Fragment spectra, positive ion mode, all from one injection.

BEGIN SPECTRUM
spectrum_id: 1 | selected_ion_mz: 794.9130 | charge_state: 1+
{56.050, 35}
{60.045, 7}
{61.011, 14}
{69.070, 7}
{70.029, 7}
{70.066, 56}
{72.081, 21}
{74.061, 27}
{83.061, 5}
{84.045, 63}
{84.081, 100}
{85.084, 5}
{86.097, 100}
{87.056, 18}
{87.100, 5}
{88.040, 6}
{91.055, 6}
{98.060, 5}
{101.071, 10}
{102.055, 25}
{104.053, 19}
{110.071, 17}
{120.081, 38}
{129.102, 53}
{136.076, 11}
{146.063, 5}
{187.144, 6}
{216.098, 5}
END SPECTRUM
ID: By mass alone: 120.081 C8H10N+, 110.071 C5H8N3+, 102.055 C4H8NO2+, 101.071 C4H9N2O+, 91.055 C7H7+, 88.040 C3H6NO2+, 87.056 C3H7N2O+, 86.097 C5H12N+, 84.081 C5H10N+, 84.045 C4H6NO+, 74.061 C3H8NO+, 72.081 C4H10N+, 70.066 C4H8N+, 70.029 C3H4NO+, 69.070 C5H9+, 60.045 C2H6NO+, 56.050 C3H6N+. Possible markers: 120.081 (phenylalanine immonium), 110.071 (histidine immonium), 86.097 (leucine or isoleucine immonium). It comes off at 141 s.

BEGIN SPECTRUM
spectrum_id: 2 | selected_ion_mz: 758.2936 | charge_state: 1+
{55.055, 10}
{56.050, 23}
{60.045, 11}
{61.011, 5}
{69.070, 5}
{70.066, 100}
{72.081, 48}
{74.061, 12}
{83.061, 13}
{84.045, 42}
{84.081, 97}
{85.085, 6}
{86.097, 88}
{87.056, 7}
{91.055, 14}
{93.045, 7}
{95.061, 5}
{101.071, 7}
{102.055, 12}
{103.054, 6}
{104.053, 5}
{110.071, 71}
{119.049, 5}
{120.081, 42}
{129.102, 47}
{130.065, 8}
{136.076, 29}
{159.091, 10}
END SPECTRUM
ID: By mass alone: 159.091 C10H11N2+, 130.065 C9H8N+, 120.081 C8H10N+, 110.071 C5H8N3+, 103.054 C8H7+, 102.055 C4H8NO2+, 101.071 C4H9N2O+, 93.045 C5H5N2+, 91.055 C7H7+, 87.056 C3H7N2O+, 86.097 C5H12N+, 84.081 C5H10N+, 84.045 C4H6NO+, 83.061 C4H7N2+, 74.061 C3H8NO+, 72.081 C4H10N+, 70.066 C4H8N+, 69.070 C5H9+, 60.045 C2H6NO+, 56.050 C3H6N+, 55.055 C4H7+. Possible markers: 120.081 (phenylalanine immonium), 110.071 (histidine immonium), 86.097 (leucine or isoleucine immonium). It comes off at 145 s.

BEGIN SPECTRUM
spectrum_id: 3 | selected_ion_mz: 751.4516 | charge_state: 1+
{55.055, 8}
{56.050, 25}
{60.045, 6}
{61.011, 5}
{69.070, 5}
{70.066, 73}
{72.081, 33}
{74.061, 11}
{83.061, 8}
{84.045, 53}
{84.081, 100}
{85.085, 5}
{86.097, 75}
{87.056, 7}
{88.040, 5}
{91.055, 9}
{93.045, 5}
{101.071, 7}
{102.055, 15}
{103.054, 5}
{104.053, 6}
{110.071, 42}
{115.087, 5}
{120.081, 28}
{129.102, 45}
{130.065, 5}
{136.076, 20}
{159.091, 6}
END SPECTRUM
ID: By mass alone: 159.091 C10H11N2+, 120.081 C8H10N+, 110.071 C5H8N3+, 102.055 C4H8NO2+, 101.071 C4H9N2O+, 91.055 C7H7+, 88.040 C3H6NO2+, 87.056 C3H7N2O+, 86.097 C5H12N+, 84.081 C5H10N+, 84.045 C4H6NO+, 83.061 C4H7N2+, 74.061 C3H8NO+, 72.081 C4H10N+, 70.066 C4H8N+, 69.070 C5H9+, 60.045 C2H6NO+, 56.050 C3H6N+, 55.055 C4H7+. Possible markers: 120.081 (phenylalanine immonium), 110.071 (histidine immonium), 86.097 (leucine or isoleucine immonium). It comes off at 146 s.

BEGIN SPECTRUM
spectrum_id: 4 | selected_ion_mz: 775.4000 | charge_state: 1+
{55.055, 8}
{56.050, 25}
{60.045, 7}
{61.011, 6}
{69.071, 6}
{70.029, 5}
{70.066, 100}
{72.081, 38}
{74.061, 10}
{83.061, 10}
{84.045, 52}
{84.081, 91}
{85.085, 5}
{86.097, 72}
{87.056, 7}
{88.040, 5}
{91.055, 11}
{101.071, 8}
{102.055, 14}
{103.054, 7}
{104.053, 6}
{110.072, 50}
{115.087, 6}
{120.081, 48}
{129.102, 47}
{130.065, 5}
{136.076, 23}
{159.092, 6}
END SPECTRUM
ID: By mass alone: 159.092 C10H11N2+, 120.081 C8H10N+, 115.087 C5H11N2O+, 110.072 C5H8N3+, 103.054 C8H7+, 102.055 C4H8NO2+, 101.071 C4H9N2O+, 91.055 C7H7+, 88.040 C3H6NO2+, 87.056 C3H7N2O+, 86.097 C5H12N+, 84.081 C5H10N+, 84.045 C4H6NO+, 83.061 C4H7N2+, 74.061 C3H8NO+, 72.081 C4H10N+, 70.066 C4H8N+, 69.071 C5H9+, 60.045 C2H6NO+, 56.050 C3H6N+, 55.055 C4H7+. Possible markers: 120.081 (phenylalanine immonium), 110.072 (histidine immonium), 86.097 (leucine or isoleucine immonium). It comes off at 143 s.

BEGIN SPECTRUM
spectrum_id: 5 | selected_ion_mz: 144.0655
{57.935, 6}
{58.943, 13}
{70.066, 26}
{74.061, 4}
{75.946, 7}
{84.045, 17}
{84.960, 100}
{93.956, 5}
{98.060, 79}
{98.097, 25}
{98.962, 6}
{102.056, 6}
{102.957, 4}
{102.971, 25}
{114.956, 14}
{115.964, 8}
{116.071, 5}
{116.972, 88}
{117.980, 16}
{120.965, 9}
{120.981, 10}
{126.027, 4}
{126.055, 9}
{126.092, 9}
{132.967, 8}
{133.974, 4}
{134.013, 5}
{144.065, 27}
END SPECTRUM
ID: Ion formula probably C6H10NO3+. This ion alone may not settle the call. Much of the strong signal is not assigned to this ion. It comes off at 57 s.

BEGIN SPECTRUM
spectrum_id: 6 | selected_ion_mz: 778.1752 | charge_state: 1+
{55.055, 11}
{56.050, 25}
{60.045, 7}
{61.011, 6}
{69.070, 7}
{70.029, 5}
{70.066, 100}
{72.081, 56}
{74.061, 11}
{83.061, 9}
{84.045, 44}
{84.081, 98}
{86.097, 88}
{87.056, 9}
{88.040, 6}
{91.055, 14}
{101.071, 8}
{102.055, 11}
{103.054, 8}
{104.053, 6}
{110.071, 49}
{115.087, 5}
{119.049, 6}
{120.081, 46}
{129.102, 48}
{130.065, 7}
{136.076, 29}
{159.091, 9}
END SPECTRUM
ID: By mass alone: 159.091 C10H11N2+, 130.065 C9H8N+, 120.081 C8H10N+, 115.087 C5H11N2O+, 110.071 C5H8N3+, 103.054 C8H7+, 102.055 C4H8NO2+, 101.071 C4H9N2O+, 91.055 C7H7+, 88.040 C3H6NO2+, 87.056 C3H7N2O+, 86.097 C5H12N+, 84.081 C5H10N+, 84.045 C4H6NO+, 83.061 C4H7N2+, 74.061 C3H8NO+, 72.081 C4H10N+, 70.066 C4H8N+, 70.029 C3H4NO+, 69.070 C5H9+, 60.045 C2H6NO+, 56.050 C3H6N+, 55.055 C4H7+. Possible markers: 120.081 (phenylalanine immonium), 110.071 (histidine immonium), 86.097 (leucine or isoleucine immonium). It comes off at 147 s.

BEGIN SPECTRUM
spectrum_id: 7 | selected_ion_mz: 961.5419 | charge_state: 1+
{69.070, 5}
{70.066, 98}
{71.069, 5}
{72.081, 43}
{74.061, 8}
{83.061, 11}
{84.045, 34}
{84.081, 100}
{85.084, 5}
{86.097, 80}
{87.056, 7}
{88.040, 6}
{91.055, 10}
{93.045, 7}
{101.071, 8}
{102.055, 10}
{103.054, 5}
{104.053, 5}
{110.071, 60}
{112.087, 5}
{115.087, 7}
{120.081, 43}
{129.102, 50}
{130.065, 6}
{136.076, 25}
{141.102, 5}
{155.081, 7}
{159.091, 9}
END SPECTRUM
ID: By mass alone: 159.091 C10H11N2+, 130.065 C9H8N+, 120.081 C8H10N+, 115.087 C5H11N2O+, 112.087 C5H10N3+, 110.071 C5H8N3+, 102.055 C4H8NO2+, 101.071 C4H9N2O+, 93.045 C5H5N2+, 91.055 C7H7+, 88.040 C3H6NO2+, 87.056 C3H7N2O+, 86.097 C5H12N+, 84.081 C5H10N+, 84.045 C4H6NO+, 83.061 C4H7N2+, 74.061 C3H8NO+, 72.081 C4H10N+, 70.066 C4H8N+, 69.070 C5H9+. Possible markers: 120.081 (phenylalanine immonium), 110.071 (histidine immonium), 86.097 (leucine or isoleucine immonium). It comes off at 147 s.

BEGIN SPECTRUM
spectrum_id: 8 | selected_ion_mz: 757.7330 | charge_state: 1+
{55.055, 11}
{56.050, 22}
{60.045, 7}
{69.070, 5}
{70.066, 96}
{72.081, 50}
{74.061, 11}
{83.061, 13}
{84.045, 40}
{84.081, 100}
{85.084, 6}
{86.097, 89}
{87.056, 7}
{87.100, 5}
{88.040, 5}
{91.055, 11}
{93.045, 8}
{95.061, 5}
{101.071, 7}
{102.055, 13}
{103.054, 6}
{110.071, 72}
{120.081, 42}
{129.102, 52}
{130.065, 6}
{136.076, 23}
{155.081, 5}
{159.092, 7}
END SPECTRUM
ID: By mass alone: 159.092 C10H11N2+, 130.065 C9H8N+, 120.081 C8H10N+, 110.071 C5H8N3+, 103.054 C8H7+, 102.055 C4H8NO2+, 101.071 C4H9N2O+, 93.045 C5H5N2+, 91.055 C7H7+, 87.056 C3H7N2O+, 86.097 C5H12N+, 84.081 C5H10N+, 84.045 C4H6NO+, 83.061 C4H7N2+, 74.061 C3H8NO+, 72.081 C4H10N+, 70.066 C4H8N+, 69.070 C5H9+, 60.045 C2H6NO+, 56.050 C3H6N+, 55.055 C4H7+. Possible markers: 120.081 (phenylalanine immonium), 110.071 (histidine immonium), 86.097 (leucine or isoleucine immonium). It comes off at 146 s.

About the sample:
MS platform: Q Exactive Plus
Method: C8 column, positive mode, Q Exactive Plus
Run type: blank
Dataset: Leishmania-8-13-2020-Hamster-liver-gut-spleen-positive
